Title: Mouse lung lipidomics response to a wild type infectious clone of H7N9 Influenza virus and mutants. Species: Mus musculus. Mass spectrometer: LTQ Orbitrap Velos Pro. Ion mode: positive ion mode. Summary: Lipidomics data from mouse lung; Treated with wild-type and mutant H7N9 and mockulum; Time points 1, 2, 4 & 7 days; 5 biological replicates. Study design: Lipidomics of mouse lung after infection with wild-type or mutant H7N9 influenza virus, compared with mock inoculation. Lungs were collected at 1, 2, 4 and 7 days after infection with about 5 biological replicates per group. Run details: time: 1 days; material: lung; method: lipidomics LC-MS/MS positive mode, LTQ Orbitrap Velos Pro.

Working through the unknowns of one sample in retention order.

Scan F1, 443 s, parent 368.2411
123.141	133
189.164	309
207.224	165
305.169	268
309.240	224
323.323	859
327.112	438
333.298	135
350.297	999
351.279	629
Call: Tentative composition C20H34NO5+. Some main peaks are unassigned, so the spectrum may be mixed.

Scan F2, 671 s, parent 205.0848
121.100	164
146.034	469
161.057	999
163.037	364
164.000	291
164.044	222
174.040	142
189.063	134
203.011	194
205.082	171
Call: By mass alone: 121.100 C9H13+.

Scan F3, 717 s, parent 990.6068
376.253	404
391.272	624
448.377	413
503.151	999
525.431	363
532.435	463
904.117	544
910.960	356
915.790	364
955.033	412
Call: Tentative composition C58H90NO8P2+. Another ion of the same compound would help confirm this. Some main peaks are unassigned, so the spectrum may be mixed.

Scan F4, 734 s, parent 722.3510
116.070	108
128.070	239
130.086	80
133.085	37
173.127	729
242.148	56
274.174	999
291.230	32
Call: By mass alone: 130.086 C6H12NO2+, 128.070 C6H10NO2+, 116.070 C5H10NO2+.

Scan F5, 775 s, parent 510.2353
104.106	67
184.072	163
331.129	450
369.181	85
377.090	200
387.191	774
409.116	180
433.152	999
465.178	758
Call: Neutral losses: C2H7N to 465.178. By mass alone: 104.106 C5H14NO+. Formula candidates: C31H32N3O4+ (85% of fragment height).

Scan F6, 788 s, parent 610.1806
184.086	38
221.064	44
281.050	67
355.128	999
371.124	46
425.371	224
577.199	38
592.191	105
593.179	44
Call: Reads as siloxane background ion. A better scan would help confirm this.

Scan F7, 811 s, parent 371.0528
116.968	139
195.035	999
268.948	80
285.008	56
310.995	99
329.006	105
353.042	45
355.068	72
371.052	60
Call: Reads as metal adduct ion. A better scan would help confirm this.

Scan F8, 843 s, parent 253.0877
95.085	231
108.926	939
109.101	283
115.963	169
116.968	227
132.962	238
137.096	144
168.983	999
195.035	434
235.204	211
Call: By mass alone: 137.096 C9H13O+, 109.101 C8H13+, 95.085 C7H11+.
